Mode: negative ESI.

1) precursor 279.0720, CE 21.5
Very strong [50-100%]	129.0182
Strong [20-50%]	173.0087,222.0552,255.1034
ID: Ion formula probably C10H15O9-. A better scan would help confirm this. RT 2.1 min.

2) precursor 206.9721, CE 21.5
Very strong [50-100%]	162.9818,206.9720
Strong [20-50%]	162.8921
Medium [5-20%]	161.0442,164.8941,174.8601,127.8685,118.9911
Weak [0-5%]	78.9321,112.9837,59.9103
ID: Likely inorganic or metal-containing ion. Confidence 0.80. RT 2.0 min.

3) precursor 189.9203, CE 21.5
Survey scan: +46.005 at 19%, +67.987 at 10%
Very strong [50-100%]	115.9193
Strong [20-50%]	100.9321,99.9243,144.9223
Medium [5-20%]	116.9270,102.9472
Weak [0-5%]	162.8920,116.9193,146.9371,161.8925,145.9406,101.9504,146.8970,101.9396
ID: Likely inorganic or metal-containing ion. Confidence 0.80. RT 2.1 min.

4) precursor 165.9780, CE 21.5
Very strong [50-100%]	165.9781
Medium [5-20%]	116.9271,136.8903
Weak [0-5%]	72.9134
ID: Likely inorganic or metal-containing ion. A better scan would help confirm this. Confidence 0.78. RT 2.1 min.

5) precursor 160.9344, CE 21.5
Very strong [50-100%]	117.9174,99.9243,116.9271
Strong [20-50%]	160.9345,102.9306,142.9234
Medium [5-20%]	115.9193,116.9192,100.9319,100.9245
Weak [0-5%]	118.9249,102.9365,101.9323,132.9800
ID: Likely inorganic or metal-containing ion. Confidence 0.80. The spectrum may be mixed. RT 2.1 min.

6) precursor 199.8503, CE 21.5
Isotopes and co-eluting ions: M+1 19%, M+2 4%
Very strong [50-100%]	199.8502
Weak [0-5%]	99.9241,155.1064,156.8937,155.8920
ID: Likely inorganic or metal-containing ion. Confidence 0.80. RT 2.0 min.

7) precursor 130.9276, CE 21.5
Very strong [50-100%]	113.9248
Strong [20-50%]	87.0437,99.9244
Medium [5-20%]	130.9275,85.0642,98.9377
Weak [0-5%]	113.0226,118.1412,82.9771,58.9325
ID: Likely inorganic or metal-containing ion. Confidence 0.80. RT 2.1 min.

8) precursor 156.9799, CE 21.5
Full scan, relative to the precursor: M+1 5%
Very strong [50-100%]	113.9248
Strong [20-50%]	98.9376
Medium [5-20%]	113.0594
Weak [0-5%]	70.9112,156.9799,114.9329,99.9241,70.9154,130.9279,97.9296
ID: Likely inorganic or metal-containing ion. Confidence 0.80. RT 2.1 min.

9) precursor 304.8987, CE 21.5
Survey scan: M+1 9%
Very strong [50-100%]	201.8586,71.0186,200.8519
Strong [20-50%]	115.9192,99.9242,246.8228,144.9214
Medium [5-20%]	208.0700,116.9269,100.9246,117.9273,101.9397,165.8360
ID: Likely inorganic or metal-containing ion. Confidence 0.80. RT 2.1 min.

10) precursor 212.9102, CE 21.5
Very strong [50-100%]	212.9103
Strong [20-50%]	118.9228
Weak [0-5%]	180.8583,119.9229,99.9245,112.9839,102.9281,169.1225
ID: Likely inorganic or metal-containing ion. Confidence 0.80. RT 2.0 min.

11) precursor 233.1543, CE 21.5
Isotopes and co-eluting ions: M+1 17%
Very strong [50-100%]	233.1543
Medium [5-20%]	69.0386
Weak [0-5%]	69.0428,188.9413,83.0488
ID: Composition C15H21O2-; not identified further. May be an in-source fragment. RT 2.1 min.

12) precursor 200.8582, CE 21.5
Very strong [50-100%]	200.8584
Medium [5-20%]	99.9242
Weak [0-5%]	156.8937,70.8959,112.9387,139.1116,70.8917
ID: Likely inorganic or metal-containing ion. Confidence 0.80. RT 2.0 min.

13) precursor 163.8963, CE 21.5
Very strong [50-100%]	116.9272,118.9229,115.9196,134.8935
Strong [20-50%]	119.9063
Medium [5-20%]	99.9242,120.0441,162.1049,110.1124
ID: Likely inorganic or metal-containing ion. Confidence 0.80. RT 2.1 min.

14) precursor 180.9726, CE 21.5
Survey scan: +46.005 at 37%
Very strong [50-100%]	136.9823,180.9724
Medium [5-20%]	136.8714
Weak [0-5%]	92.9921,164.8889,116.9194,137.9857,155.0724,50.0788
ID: Likely inorganic or metal-containing ion. Confidence 0.80. RT 2.0 min.

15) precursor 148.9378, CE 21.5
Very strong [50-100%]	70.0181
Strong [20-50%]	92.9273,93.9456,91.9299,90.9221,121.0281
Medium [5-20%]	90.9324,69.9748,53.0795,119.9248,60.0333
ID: Likely inorganic or metal-containing ion. Confidence 0.80. The spectrum may be mixed. RT 2.0 min.

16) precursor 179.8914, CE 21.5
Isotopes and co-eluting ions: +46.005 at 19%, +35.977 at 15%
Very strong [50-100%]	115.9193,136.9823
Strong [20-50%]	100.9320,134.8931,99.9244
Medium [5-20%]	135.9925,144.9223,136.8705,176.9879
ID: Likely inorganic or metal-containing ion. Confidence 0.80. RT 2.1 min.

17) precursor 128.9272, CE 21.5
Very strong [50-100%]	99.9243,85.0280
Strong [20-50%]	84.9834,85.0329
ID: Likely inorganic or metal-containing ion. A better scan would help confirm this. Confidence 0.78. The spectrum may be mixed. RT 2.0 min.

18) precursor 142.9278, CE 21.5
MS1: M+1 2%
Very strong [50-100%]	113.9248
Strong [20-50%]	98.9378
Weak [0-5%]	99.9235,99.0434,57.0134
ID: Likely inorganic or metal-containing ion. Confidence 0.80. RT 2.0 min.

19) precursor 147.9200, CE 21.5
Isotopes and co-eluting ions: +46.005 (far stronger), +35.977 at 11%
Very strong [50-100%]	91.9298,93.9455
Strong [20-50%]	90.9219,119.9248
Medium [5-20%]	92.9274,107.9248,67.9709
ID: Likely inorganic or metal-containing ion. Confidence 0.80. RT 2.1 min.

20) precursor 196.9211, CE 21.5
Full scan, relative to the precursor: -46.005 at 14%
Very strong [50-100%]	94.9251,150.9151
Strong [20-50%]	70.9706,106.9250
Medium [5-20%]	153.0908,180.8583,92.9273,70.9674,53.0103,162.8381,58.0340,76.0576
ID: Likely inorganic or metal-containing ion. Confidence 0.80. RT 2.1 min.

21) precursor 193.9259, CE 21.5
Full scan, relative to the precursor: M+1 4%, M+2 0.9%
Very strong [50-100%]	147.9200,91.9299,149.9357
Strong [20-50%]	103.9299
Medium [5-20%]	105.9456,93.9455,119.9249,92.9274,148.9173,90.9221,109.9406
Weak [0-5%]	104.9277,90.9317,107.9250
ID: Likely inorganic or metal-containing ion. Confidence 0.80. RT 2.1 min.

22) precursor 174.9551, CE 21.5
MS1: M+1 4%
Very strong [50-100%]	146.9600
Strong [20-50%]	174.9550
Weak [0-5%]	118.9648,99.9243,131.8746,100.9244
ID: Likely inorganic or metal-containing ion. Confidence 0.80. RT 2.0 min.

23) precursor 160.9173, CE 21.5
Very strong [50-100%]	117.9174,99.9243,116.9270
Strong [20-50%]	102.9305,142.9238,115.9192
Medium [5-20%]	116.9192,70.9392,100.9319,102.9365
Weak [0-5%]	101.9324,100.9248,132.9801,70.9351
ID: Likely inorganic or metal-containing ion. Confidence 0.80. The spectrum may be mixed. RT 2.1 min.

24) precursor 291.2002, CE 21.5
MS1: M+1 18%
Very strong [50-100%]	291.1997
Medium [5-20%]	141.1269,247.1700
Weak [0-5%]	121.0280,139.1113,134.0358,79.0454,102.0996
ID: Ion formula probably C15H31O3S-. RT 2.1 min.

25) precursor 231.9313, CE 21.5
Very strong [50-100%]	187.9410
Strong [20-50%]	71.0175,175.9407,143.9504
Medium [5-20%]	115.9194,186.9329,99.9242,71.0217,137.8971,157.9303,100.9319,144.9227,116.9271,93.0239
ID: Likely inorganic or metal-containing ion. Confidence 0.80. RT 2.1 min.

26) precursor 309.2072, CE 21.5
Very strong [50-100%]	309.2064 [precursor]
Strong [20-50%]	69.8873,291.1960 [C18H27O3-]
Medium [5-20%]	265.2166 [C17H29O2-],99.0074,171.1020 [C9H15O3-],209.1546 [C13H21O2-],209.1175 [C12H17O3-]
Weak [0-5%]	307.1072,53.0048,93.8796,63.8950
ID: Composition C18H29O4-; not identified further. Confidence 0.93. RT 2.1 min.

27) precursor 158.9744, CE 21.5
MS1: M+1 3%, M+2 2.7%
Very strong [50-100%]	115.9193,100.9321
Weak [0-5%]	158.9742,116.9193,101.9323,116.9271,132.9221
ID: Likely inorganic or metal-containing ion. Confidence 0.80. RT 2.0 min.

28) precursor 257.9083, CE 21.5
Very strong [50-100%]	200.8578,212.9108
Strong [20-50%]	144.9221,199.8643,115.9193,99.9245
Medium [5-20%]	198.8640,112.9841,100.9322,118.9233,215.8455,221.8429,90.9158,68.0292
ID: Likely inorganic or metal-containing ion. Confidence 0.80. RT 2.0 min.

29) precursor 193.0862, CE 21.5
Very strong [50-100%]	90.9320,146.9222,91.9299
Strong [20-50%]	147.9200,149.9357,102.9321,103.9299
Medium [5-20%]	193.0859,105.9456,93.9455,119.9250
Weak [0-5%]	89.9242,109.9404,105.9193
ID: Likely inorganic or metal-containing ion. Confidence 0.80. The spectrum may be mixed. RT 2.0 min.

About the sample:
Sample origin: Solanum lycopersicum
Instrument: Thermo Q Exactive Plus Orbitrap
Run details: method: C30 reversed phase, negative mode; strain: Moneymaker; extract: isopropanol/chloroform/methanol lipid extraction; treatment: hypoxia (48 h waterlogging); material: roots
Dataset: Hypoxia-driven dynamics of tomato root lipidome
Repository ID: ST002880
